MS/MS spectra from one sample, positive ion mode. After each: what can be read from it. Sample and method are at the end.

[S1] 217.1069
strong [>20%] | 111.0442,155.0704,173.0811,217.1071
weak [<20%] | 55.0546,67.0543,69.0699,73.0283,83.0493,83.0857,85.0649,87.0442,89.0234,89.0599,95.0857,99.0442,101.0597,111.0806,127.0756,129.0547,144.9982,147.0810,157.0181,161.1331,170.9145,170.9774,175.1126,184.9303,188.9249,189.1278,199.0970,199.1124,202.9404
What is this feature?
Likely formula C10H16O5 ([M+H]+, ion C10H17O5+). Confidence 0.81. tR 6.7 min.
Peak assignments: 217.1071: C10H17O5+ (precursor); 199.0970: C10H15O4+ loss of H2O; 173.0811: C8H13O4+ loss of C2H4O; 155.0704: C8H11O3+ loss of C2H6O2; 129.0547: C6H9O3+ loss of C4H8O2; 111.0442: C6H7O2+; 101.0597: C5H9O2+; 89.0599: C4H9O2+; 87.0442: C4H7O2+; 85.0649: C5H9O+; 83.0857: C6H11+; 83.0493: C5H7O+; 55.0546: C4H7+
Ranked candidates: 21% Lactone G (AA-DEG), O=C1CCCCC(=O)OCCOCCO1 as [M+H]+; 6% bis(2-hydroxyethyl) hexanedioate, O=C(CCCCC(=O)OCCO)OCCO as [M+H-H2O]+; 73% other

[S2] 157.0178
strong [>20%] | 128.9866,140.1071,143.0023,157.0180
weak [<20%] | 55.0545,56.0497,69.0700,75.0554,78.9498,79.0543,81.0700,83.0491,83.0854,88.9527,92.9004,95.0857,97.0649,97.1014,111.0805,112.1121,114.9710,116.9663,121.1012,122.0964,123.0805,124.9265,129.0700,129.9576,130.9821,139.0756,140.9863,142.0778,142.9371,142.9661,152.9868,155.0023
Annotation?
Mass differences fit C2H4 to 128.9866, C3H6 to 114.9710. Fragments with one fitting formula: 56.0497 C3H6N+. tR 6.7 min.

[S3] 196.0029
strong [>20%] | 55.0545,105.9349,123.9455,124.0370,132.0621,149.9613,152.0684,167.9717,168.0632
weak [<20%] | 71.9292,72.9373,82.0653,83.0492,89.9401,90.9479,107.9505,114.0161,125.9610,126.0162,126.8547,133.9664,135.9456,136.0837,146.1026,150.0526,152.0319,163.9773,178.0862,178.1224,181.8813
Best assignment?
Reads as inorganic or metal-containing ion. This scan alone may not settle the call. Confidence 0.78. tR 6.7 min.

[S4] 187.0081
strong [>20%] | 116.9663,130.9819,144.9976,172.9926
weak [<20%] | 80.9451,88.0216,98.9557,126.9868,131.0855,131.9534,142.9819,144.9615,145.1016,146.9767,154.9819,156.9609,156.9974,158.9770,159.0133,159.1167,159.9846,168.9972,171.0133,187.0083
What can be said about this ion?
Mass differences fit CH4O to 154.9819, C2H2O to 144.9976. tR 6.7 min.

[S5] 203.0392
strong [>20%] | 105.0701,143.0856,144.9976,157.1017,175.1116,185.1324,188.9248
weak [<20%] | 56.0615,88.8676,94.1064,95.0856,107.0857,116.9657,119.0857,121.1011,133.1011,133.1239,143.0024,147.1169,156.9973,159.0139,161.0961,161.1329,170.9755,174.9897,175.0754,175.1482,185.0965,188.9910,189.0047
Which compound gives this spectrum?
Mass differences fit C2H6O to 156.9973. Fragments with one fitting formula: 107.0857 C8H11+, 105.0701 C8H9+, 95.0856 C7H11+. tR 6.7 min.

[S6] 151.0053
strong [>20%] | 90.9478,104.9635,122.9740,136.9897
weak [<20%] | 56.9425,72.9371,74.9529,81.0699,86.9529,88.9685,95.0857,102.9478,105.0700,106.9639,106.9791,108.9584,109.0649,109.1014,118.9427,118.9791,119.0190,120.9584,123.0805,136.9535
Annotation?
Reads as inorganic or metal-containing ion. Confidence 0.80. tR 6.7 min.

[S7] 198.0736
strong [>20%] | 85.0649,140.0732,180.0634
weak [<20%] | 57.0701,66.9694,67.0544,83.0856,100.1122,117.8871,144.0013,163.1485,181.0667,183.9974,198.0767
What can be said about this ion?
Ion formula probably C9H12NO4+. Confidence 0.88. tR 6.7 min.
Peak assignments: 198.0767: C9H12NO4+ (precursor); 85.0649: C5H9O+; 67.0544: C5H7+; 57.0701: C4H9+

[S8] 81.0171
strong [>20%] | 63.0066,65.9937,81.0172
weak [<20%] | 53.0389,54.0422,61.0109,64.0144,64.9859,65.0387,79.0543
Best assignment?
Mass differences fit H2O to 63.0066. tR 6.7 min.

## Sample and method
Acquired on: Q Exactive HF
Preparation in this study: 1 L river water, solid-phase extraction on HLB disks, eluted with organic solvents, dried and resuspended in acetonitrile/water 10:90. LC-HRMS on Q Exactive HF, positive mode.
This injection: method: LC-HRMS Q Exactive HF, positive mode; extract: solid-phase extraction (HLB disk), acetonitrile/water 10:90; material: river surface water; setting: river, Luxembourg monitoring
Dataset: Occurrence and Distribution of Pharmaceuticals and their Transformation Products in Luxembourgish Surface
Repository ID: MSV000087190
